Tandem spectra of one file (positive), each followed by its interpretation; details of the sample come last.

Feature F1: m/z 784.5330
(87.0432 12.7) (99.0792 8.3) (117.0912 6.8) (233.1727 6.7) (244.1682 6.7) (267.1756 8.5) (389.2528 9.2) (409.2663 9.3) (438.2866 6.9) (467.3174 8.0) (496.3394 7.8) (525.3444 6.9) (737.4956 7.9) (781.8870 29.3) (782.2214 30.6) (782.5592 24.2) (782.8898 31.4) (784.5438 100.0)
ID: Fragments with one fitting formula: 117.0912 C6H13O2+, 87.0432 C4H7O2+. It comes off at 10.1 min.

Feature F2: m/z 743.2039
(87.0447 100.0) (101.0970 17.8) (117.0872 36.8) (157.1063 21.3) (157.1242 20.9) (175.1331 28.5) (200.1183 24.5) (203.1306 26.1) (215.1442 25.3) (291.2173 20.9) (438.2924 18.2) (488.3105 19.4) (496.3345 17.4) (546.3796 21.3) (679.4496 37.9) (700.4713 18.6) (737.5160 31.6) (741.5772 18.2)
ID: Ion formula probably C32H39O20+. It comes off at 8.8 min.

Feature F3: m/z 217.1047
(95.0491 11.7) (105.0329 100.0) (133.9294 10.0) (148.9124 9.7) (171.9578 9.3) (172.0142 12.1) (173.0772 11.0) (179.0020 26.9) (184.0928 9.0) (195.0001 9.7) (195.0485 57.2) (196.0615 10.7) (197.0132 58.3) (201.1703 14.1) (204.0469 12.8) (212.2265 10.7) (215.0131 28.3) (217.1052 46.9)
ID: Not annotated. It comes off at 3.3 min.

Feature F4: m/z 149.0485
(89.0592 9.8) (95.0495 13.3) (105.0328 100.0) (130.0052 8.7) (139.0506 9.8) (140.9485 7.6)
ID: Fragments with one fitting formula: 95.0495 C6H7O+, 89.0592 C4H9O2+. It comes off at 6.0 min.

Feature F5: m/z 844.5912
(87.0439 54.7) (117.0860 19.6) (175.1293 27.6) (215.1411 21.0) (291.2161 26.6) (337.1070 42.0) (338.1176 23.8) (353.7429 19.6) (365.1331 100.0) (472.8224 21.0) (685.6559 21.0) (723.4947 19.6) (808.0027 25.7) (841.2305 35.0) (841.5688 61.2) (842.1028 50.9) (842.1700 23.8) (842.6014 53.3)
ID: Fragments with one fitting formula: 87.0439 C4H7O2+. It comes off at 8.9 min.

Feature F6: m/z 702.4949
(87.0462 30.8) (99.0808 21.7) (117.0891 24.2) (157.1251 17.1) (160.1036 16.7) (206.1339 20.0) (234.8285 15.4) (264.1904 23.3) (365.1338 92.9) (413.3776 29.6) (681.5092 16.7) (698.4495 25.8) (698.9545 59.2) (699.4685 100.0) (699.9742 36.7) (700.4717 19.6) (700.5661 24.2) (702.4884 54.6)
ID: Fragments with one fitting formula: 99.0808 C6H11O+. It comes off at 9.0 min.

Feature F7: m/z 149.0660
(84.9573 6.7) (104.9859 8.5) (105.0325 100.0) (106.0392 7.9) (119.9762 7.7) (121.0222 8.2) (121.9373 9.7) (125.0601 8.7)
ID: Unassigned. It comes off at 4.6 min.

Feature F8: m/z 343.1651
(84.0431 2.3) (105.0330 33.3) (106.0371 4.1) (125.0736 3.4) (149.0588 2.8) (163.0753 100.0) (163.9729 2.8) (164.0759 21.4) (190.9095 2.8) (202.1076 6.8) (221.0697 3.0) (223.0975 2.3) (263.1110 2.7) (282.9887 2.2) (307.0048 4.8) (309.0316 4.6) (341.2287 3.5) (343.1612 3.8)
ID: Candidate ion formulas, none certain: C19H23N2O4+ (47% of fragment height). If right, neutral C19H22N2O4, [M+H]+. If C19H23N2O4+: fragments: 202.1076 C9H16NO4+, 163.0753 C10H11O2+, 105.0330 C7H5O+. It comes off at 2.4 min.

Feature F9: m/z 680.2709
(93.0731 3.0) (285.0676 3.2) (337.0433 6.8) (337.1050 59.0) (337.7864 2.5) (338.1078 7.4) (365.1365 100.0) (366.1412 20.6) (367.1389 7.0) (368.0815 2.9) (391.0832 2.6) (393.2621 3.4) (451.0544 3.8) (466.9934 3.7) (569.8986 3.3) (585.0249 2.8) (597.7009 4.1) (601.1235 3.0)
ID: Candidate ion formulas, none certain: C36H42NO12+ (69% of fragment height). It comes off at 4.7 min.

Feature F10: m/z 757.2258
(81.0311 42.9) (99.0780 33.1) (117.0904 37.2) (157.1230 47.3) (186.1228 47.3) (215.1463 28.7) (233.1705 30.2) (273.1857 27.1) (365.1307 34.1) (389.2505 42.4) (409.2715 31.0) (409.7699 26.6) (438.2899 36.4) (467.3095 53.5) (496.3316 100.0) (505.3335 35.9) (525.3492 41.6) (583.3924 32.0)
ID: Fragments with one fitting formula: 157.1230 C9H17O2+. It comes off at 9.4 min.

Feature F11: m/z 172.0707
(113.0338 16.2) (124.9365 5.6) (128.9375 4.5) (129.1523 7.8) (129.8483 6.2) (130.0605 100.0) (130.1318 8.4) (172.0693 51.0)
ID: Losses from the precursor: C2H2O to 130.0605. Fragments with one fitting formula: 113.0338 C4H5N2O2+. Candidate ion formulas, none certain: C6H10N3O3+ (53% of fragment height). It comes off at 7.9 min.

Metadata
MS platform: maXis
Study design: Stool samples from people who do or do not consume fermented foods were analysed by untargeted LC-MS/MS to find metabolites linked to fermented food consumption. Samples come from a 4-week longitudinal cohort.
Run type: blank
Data set: Danone fermentation study
Tags: fecal, fermentation, fermented foods
